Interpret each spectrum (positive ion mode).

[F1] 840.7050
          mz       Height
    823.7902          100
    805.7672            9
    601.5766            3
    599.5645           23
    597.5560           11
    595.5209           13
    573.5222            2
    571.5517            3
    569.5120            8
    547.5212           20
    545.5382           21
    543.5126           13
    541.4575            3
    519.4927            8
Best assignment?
Tentative composition C53H94NO6+. A better scan would help confirm this. Retention time: 25.9 min.

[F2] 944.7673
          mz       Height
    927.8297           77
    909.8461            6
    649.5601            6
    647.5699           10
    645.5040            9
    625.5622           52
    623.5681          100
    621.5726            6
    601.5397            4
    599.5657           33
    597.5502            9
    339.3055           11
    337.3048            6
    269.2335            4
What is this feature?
Tentative composition C61H102NO6+. A better scan would help confirm this. Retention time: 26.7 min.

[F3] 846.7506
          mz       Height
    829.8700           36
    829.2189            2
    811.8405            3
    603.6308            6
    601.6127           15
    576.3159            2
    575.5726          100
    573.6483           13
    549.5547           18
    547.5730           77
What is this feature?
Tentative composition C53H100NO6+. Retention time: 27.2 min.

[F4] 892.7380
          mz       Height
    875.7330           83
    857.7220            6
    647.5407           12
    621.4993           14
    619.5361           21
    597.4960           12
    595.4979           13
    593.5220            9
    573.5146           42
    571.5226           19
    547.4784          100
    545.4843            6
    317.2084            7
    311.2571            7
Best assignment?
Tentative composition C57H98NO6+. A better scan would help confirm this. Retention time: 26.4 min.

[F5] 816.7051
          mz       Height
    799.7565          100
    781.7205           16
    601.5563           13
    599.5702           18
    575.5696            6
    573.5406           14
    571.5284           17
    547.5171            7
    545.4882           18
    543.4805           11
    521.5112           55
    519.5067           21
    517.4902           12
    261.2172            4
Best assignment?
Main product ions: 601.5563 C40H73O3+, 571.5284 C35H71O5+. Tentative composition C51H94NO6+. Retention time: 26.3 min.

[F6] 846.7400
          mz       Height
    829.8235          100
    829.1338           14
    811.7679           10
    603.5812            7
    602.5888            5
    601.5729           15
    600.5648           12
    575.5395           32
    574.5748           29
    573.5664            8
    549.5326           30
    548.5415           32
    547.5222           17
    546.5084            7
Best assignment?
Tentative composition C53H98NO6+. What was isolated is the M+2 isotope of that ion. Retention time: 26.8 min.

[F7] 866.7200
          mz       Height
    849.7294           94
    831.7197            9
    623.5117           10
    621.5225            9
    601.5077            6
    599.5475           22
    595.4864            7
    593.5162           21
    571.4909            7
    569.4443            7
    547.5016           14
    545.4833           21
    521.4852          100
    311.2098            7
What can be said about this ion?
Assigned ions: 621.5225 C42H69O3+, 571.4909 C34H67O6+. Tentative composition C55H96NO6+. Retention time: 26.4 min.

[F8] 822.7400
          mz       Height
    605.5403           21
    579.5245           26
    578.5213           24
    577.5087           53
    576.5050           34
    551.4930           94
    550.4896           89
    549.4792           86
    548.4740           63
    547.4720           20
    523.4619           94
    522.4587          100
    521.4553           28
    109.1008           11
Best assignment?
By mass alone: 109.1008 C8H13+. Formula: undetermined. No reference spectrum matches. Retention time: 27.2 min.

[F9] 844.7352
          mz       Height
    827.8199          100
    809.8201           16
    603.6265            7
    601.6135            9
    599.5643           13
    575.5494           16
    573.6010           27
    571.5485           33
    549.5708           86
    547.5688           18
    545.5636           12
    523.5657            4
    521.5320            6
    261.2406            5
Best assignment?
Ion formula C53H98NO6+; adduct and structure open. A better scan would help confirm this. Retention time: 27.0 min.

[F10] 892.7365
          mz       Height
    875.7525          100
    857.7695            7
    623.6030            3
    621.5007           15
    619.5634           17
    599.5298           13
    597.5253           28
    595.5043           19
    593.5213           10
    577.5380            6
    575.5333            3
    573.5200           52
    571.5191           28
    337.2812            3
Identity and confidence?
Tentative composition C57H98NO6+. A better scan would help confirm this. Retention time: 26.2 min.

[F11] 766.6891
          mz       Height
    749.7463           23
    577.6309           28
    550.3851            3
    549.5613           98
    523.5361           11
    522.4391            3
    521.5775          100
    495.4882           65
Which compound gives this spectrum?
Tentative composition C47H92NO6+. Retention time: 26.6 min.

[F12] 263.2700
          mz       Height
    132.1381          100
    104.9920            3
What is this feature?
Tentative composition C14H35N2O2+. Retention time: 25.8 min.

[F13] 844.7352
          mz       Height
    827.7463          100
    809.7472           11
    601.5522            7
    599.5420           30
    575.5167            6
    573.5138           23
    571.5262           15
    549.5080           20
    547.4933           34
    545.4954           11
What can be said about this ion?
Tentative composition C53H98NO6+. Retention time: 26.9 min.

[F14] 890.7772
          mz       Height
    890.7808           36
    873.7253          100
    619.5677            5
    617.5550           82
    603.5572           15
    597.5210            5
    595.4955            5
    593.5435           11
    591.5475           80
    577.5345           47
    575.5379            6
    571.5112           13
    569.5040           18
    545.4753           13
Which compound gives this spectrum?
Ion formula C55H104NO7+; adduct and structure open. A better scan would help confirm this. Retention time: 25.9 min.

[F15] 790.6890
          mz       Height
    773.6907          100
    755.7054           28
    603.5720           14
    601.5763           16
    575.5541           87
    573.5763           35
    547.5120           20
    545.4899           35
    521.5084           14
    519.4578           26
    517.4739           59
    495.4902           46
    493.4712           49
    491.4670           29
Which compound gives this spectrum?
Tentative composition C49H92NO6+. Retention time: 26.3 min.

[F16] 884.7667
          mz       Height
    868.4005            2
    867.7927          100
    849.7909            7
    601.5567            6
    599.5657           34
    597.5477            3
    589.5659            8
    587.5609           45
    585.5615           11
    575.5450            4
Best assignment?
Tentative composition C56H102NO6+. Much of the strong signal is not assigned to this ion. Retention time: 27.1 min.

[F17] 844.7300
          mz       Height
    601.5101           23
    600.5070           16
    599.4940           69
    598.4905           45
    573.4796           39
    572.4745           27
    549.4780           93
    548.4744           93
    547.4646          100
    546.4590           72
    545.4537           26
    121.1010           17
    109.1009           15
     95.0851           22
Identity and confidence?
Tentative composition C53H96NO6+. What was isolated is the M+2 isotope of that ion. Retention time: 26.4 min.

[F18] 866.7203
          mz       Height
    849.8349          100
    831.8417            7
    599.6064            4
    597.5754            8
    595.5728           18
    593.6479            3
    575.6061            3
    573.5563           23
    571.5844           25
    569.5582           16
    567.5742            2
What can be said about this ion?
Tentative composition C55H96NO6+. A better scan would help confirm this. Much of the strong signal is not assigned to this ion. Retention time: 26.0 min.

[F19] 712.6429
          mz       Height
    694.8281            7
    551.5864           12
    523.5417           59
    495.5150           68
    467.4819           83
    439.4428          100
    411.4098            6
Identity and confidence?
Tentative composition C43H86NO6+. Retention time: 26.0 min.

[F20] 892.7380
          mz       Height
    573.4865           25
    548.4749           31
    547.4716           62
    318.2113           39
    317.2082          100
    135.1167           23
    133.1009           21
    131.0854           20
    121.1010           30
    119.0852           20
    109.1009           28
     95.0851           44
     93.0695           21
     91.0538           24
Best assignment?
Peaks explained: 547.4716 C35H63O4+, 121.1010 C9H13+, 109.1009 C8H13+, 95.0851 C7H11+. Ion formula C57H98NO6+; adduct and structure open. Likely class: Glycerolipids. Retention time: 26.4 min.

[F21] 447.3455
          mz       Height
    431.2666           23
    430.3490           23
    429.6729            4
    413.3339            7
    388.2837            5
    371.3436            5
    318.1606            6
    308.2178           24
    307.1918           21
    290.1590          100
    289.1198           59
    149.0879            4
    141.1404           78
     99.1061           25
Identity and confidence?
Tentative composition C28H47O4+. Much of the strong signal is not assigned to this ion. Retention time: 25.8 min.

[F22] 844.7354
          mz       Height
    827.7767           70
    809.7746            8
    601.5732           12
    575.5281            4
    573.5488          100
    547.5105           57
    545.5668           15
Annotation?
Tentative composition C53H98NO6+. Retention time: 26.7 min.

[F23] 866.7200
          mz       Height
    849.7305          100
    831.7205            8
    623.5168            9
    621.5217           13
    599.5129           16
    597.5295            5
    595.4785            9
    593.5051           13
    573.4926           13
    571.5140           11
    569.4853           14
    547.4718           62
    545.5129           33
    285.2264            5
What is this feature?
Ion formula C55H96NO6+; adduct and structure open. A better scan would help confirm this. Retention time: 26.2 min.

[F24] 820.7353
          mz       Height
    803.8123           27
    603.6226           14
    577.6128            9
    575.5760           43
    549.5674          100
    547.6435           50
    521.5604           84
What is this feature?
Tentative composition C51H98NO6+. Retention time: 27.2 min.

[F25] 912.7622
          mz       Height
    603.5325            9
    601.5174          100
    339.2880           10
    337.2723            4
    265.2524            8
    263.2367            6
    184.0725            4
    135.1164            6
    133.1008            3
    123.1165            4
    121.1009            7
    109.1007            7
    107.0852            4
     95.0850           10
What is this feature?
Main product ions: 603.5325 C39H71O4+, 601.5174 C39H69O4+, 339.2880 C21H39O3+, 95.0850 C7H11+. Tentative composition C57H102NO7+. Retention time: 26.4 min.

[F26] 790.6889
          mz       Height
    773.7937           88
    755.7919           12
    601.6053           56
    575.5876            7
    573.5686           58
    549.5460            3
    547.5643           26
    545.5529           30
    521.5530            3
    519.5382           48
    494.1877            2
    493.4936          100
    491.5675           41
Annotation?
Ion formula C49H92NO6+; adduct and structure open. A better scan would help confirm this. Retention time: 26.1 min.

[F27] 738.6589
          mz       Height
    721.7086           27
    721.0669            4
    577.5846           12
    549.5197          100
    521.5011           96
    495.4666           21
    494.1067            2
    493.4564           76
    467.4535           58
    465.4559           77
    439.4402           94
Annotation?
Ion formula C45H88NO6+; adduct and structure open. A better scan would help confirm this. Retention time: 26.0 min.

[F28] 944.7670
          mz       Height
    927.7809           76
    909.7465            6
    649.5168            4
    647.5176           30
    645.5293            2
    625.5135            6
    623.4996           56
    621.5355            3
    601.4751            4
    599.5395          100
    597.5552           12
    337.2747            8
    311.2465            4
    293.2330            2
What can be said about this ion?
Tentative composition C61H102NO6+. Retention time: 26.5 min.

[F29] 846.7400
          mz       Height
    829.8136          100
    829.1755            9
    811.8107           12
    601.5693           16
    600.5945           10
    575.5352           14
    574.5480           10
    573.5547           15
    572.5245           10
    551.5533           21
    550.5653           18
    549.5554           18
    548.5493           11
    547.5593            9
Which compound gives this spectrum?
Tentative composition C53H98NO6+. What was isolated is the M+2 isotope of that ion. Retention time: 26.9 min.

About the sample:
Acquired on: LTQ Velos ETD
Run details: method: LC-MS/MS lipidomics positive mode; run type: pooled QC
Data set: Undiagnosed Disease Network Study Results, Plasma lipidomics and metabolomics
